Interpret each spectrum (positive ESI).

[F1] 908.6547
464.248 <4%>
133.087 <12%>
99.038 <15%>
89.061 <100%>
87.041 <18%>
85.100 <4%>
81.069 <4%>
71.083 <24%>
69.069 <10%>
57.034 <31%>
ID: Small ions: 89.061 C4H9O2+, 69.069 C5H9+, 57.034 C3H5O+. Commonly read as 89.061 (polyethylene glycol unit), though other structures fit. RT 27.2 min.

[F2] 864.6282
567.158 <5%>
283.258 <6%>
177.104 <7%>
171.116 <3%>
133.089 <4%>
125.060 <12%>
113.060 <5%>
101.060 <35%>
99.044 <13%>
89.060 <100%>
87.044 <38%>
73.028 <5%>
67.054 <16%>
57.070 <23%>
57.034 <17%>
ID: Small ions: 89.060 C4H9O2+, 87.044 C4H7O2+, 57.070 C4H9+, 57.034 C3H5O+. Commonly read as 89.060 (polyethylene glycol unit), though other structures fit. RT 27.2 min.

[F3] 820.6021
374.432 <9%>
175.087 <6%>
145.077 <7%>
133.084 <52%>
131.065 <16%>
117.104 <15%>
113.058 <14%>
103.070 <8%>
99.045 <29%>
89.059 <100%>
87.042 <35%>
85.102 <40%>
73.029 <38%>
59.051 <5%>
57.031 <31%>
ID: Small ions: 89.059 C4H9O2+, 85.102 C6H13+, 73.029 C3H5O2+. Commonly read as 89.059 (polyethylene glycol unit), though other structures fit. RT 27.3 min.

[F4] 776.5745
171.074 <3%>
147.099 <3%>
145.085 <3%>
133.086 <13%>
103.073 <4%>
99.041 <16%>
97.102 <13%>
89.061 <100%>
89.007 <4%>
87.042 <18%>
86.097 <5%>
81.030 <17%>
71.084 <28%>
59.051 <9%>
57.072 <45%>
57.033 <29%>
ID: Ion formula probably C38H82NO14+. The call may need more than this one scan. RT 27.3 min.
Annotated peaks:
57.033: C3H5O+
59.051: C3H7O+
71.084: C5H11+
87.042: C4H7O2+
89.061: C4H9O2+
97.102: C7H13+
103.073: C5H11O2+
133.086: C6H13O3+
Candidates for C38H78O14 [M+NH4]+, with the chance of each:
CCCCCCCCCCCCOCCOCCOCCOCCOCCOCCOCCOCCOCCOCCOCCOCCOCCO: 20%
not listed: 80%

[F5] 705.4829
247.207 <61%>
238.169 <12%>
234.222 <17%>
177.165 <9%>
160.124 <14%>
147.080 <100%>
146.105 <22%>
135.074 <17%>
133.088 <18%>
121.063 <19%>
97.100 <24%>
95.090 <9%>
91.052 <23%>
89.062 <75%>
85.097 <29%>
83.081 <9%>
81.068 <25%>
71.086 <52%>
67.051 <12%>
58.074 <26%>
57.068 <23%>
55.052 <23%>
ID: Ion formula probably C37H69O12+. RT 27.3 min.
Annotated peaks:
55.052: C4H7+
57.068: C4H9+
71.086: C5H11+
81.068: C6H9+
91.052: C7H7+
97.100: C7H13+
121.063: C8H9O+
147.080: C10H11O+
177.165: C13H21+
247.207: C17H27O+
Candidates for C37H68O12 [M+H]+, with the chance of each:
CCCCCCCCCc1ccc(OCCOCCOCCOCCOCCOCCOCCOCCOCCOCCOCCO)cc1: 44%
not listed: 56%

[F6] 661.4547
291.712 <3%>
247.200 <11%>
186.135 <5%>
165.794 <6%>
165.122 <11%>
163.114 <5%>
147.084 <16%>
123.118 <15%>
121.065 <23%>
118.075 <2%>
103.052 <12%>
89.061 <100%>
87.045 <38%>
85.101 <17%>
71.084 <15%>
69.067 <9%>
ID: Small ions: 123.118 C9H15+, 89.061 C4H9O2+, 87.045 C4H7O2+, 85.101 C6H13+, 71.084 C5H11+. Commonly read as 89.061 (polyethylene glycol unit), though other structures fit. RT 27.4 min.

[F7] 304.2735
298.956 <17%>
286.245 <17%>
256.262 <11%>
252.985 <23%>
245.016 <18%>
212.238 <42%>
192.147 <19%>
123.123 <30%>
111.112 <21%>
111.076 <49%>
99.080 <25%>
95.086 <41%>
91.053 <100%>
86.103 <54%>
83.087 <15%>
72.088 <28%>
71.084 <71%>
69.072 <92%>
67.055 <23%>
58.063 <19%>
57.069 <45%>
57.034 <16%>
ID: Small ions: 95.086 C7H11+, 83.087 C6H11+, 71.084 C5H11+, 69.072 C5H9+, 67.055 C5H7+, 58.063 C3H8N+, 57.069 C4H9+, 57.034 C3H5O+. RT 27.4 min.

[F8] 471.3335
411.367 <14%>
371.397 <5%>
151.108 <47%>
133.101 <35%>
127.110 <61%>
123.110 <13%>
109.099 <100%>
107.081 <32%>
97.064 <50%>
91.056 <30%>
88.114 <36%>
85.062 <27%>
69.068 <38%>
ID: Small ions: 88.114 C5H14N+, 69.068 C5H9+. RT 27.5 min.

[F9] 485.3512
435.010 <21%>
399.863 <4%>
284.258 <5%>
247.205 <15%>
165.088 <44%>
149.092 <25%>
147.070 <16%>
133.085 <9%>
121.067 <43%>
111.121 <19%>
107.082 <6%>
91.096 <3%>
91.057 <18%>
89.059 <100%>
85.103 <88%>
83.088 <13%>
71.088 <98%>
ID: Ion formula probably C27H49O7+. Another ion of the same compound would help confirm this. Much of the strong signal is not assigned to this ion. RT 27.5 min.

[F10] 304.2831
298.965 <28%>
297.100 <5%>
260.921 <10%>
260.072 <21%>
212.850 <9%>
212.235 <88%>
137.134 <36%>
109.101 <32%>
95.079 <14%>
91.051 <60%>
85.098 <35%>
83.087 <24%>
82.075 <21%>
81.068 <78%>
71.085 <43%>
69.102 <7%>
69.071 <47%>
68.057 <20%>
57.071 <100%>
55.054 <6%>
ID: Small ions: 83.087 C6H11+, 71.085 C5H11+, 69.071 C5H9+, 57.071 C4H9+, 55.054 C4H7+. RT 27.5 min.

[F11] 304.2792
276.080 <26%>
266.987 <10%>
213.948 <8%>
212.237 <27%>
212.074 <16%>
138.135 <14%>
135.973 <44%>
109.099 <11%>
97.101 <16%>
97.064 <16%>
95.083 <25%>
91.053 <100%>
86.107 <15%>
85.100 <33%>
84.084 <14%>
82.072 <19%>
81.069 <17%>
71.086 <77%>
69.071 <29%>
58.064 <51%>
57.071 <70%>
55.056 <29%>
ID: Small ions: 97.101 C7H13+, 85.100 C6H13+, 71.086 C5H11+, 69.071 C5H9+, 58.064 C3H8N+, 57.071 C4H9+. RT 27.6 min.

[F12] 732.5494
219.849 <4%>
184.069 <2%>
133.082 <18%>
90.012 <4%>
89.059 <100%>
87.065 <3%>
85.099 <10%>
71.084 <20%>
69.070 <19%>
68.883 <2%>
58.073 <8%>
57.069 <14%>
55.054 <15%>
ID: [M+NH4]+ of C36H74O13; a weak lead is CCCCCCCCCCCCOCCOCCOCCOCCOCCOCCOCCOCCOCCOCCOCCOCCO or something close to it. Class: Organooxygen compounds. RT 27.6 min.
Annotated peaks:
55.054: C4H7+
57.069: C4H9+
69.070: C5H9+
71.084: C5H11+
89.059: C4H9O2+
Candidates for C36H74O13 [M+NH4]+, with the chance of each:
CCCCCCCCCCCCOCCOCCOCCOCCOCCOCCOCCOCCOCCOCCOCCOCCO: 32%
not listed: 68%

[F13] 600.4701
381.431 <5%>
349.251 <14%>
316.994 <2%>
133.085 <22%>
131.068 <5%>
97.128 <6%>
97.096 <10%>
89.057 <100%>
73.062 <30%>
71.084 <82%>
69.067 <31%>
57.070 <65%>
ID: Ion formula probably C30H66NO10+. Another ion of the same compound would help confirm this. Much of the strong signal is not assigned to this ion. RT 27.7 min.

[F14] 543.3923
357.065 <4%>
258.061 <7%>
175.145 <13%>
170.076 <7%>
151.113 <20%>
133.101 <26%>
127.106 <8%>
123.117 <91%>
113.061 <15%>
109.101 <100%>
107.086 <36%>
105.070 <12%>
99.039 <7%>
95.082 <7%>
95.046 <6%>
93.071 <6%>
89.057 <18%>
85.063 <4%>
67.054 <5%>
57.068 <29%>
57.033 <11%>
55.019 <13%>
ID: Small ions: 93.071 C7H9+, 57.033 C3H5O+, 55.019 C3H3O+. RT 27.7 min.

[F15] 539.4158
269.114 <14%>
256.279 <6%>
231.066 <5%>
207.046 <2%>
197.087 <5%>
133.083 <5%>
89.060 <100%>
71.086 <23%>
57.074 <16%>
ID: [M+H]+ of C28H58O9; a weak lead is Octaethylene glycol monododecyl ether, CCCCCCCCCCCCOCCOCCOCCOCCOCCOCCOCCOCCO or something close to it. RT 27.8 min.
Annotated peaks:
71.086: C5H11+
89.060: C4H9O2+
Candidates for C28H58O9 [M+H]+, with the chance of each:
Octaethylene glycol monododecyl ether, CCCCCCCCCCCCOCCOCCOCCOCCOCCOCCOCCOCCO: 68%
not listed: 32%

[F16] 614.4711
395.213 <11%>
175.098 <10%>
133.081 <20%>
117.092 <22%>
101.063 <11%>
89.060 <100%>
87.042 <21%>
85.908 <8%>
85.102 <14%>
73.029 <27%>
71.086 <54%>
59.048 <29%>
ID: Small ions: 89.060 C4H9O2+, 85.102 C6H13+, 73.029 C3H5O2+, 71.086 C5H11+, 59.048 C3H7O+. Commonly read as 89.060 (polyethylene glycol unit), though other structures fit. RT 27.9 min.

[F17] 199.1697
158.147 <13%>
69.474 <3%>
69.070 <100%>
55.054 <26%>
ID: Ion C12H23O2+, likely [M+H]+ of C12H22O2; structure open. RT 27.9 min.
Annotated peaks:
55.054: C4H7+
69.070: C5H9+
Candidates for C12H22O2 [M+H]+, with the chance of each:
5-Dodecanolide, CCCCCCCC1CCCC(=O)O1: 34%
2-Octenyl butyrate, CCCCCC=CCOC(=O)CCC: 5%
not listed: 61%

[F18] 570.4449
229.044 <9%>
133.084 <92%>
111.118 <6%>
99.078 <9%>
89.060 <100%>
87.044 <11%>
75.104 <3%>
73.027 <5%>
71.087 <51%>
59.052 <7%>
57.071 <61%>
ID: Small ions: 111.118 C8H15+, 89.060 C4H9O2+, 87.044 C4H7O2+, 73.027 C3H5O2+, 71.087 C5H11+, 57.071 C4H9+. Commonly read as 89.060 (polyethylene glycol unit), though other structures fit. RT 27.9 min.

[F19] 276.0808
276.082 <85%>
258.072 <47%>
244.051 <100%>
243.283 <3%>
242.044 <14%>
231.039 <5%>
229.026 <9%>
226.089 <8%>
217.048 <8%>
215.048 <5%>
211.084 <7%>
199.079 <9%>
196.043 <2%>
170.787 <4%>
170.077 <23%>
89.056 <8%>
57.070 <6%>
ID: [M+H]+ of C13H13N3O2S, probably Collismycin A, COc1cc(-c2ccccn2)nc(C=NO)c1SC. RT 27.9 min.
Annotated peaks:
57.070: C4H9+
211.084: C13H11N2O+
244.051: C12H10N3OS+
258.072: C13H12N3OS+
276.082: C13H14N3O2S+ (precursor)
Candidates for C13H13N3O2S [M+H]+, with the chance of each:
Collismycin A, COc1cc(-c2ccccn2)nc(C=NO)c1SC: 81%
not listed: 19%

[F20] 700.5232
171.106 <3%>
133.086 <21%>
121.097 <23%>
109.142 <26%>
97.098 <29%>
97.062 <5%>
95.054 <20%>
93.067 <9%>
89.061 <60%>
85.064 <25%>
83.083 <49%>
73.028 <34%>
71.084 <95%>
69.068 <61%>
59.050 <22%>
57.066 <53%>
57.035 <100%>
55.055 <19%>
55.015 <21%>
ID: Small ions: 89.061 C4H9O2+, 73.028 C3H5O2+, 71.084 C5H11+, 69.068 C5H9+, 59.050 C3H7O+, 57.035 C3H5O+, 55.055 C4H7+. Commonly read as 89.061 (polyethylene glycol unit), though other structures fit. RT 28.1 min.

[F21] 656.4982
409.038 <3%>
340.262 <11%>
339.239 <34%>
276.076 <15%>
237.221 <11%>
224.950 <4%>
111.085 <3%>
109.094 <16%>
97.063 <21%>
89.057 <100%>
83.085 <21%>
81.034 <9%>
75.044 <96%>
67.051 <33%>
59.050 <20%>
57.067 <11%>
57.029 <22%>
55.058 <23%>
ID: Small ions: 83.085 C6H11+, 75.044 C3H7O2+, 59.050 C3H7O+. RT 28.1 min.

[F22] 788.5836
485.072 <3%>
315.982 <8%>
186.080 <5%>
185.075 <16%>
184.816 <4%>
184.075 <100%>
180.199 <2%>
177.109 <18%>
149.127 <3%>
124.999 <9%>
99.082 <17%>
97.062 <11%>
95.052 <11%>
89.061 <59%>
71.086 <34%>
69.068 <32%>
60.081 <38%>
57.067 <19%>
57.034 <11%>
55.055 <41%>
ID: Ion formula probably C43H83NO9P+. RT 28.2 min.
Annotated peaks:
55.055: C4H7+
57.034: C3H5O+
60.081: C3H10N+
69.068: C5H9+
71.086: C5H11+
99.082: C6H11O+
124.999: C2H6O4P+

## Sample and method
Organism or sample type: Nocardia sp.
Instrument: 6530A Q-TOF LC/MS
Study design: Extracts of environmental Streptomyces and Nocardia actinobacterial isolates from Mexico were profiled by LC-MS/MS for natural products discovery. The design is a survey of isolates without treatment groups.
Preparation in this study: Bacterial extracts at 300 ng/uL, 2 uL injection, reverse phase C18 LC, positive electrospray ionization on an Agilent 6530A Q-TOF.
Sample metadata: latitude and longitude as deposited: 26.59 N, 102.03 W; strain: CC227C
Data set: Mexican Actinobacterial Isolates
Keywords: Streptomyces, Nocardia, Natural products
